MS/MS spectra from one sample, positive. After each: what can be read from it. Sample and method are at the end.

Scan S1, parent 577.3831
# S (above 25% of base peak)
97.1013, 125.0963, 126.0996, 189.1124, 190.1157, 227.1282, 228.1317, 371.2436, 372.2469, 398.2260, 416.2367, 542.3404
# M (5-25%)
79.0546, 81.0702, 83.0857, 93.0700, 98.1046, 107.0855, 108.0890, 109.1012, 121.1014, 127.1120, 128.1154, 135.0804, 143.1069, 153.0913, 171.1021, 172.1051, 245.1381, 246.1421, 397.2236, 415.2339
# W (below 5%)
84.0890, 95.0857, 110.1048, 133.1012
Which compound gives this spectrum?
Low-mass fragments fit 171.1021 C9H15O3+, 143.1069 C8H15O2+, 127.1120 C8H15O+, 109.1012 C8H13+, 107.0855 C8H11+, 97.1013 C7H13+, 93.0700 C7H9+, 83.0857 C6H11+, 81.0702 C6H9+, 79.0546 C6H7+. No confident formula. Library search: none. Retention time: 6.3 min.

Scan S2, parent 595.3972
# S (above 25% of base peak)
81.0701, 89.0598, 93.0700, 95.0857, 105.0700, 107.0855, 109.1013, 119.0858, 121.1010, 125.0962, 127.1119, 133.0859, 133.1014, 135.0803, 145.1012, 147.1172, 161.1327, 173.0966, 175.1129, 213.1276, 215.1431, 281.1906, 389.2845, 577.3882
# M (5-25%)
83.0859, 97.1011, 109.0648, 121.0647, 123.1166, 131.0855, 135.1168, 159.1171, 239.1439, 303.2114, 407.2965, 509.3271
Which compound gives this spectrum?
Precursor loses H2O to 577.3882. Low-mass fragments fit 161.1327 C12H17+, 159.1171 C12H15+, 147.1172 C11H15+, 145.1012 C11H13+, 135.1168 C10H15+, 133.1014 C10H13+, 131.0855 C10H11+, 127.1119 C8H15O+, 123.1166 C9H15+, 119.0858 C9H11+, 109.1013 C8H13+, 107.0855 C8H11+, 105.0700 C8H9+, 97.1011 C7H13+, 95.0857 C7H11+, 93.0700 C7H9+, 89.0598 C4H9O2+, 83.0859 C6H11+, 81.0701 C6H9+. Possible markers: 89.0598 (polyethylene glycol unit). Candidate ion formulas, none certain: C32H55N2O8+ 0.44. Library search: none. Retention time: 6.3 min.

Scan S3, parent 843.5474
# S (above 25% of base peak)
89.0599 [C4H9O2+], 133.0860 [C6H13O3+], 746.5638
# M (5-25%)
85.1013 [C6H13+], 87.0442 [C4H7O2+], 97.1013 [C7H13+], 117.0912 [C6H13O2+], 177.1125 [C8H17O4+], 729.5369
# W (below 5%)
83.0859, 93.0701, 95.0856, 99.1169, 107.0708, 109.1009, 111.1168, 121.1015, 125.0967, 131.0703, 151.1119, 191.1052, 221.1394, 271.2631 [C17H35O2+], 315.2905, 456.7821, 468.7227
Best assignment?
Best ion formula, uncertain: C37H83N2O16S+. Another ion of the same compound would help confirm this. Confidence 0.54. Retention time: 6.5 min.

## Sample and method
Study organism: Homo sapiens
MS platform: Q Exactive
Sample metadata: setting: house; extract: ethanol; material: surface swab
Project: Homechem LCMS data
Keywords: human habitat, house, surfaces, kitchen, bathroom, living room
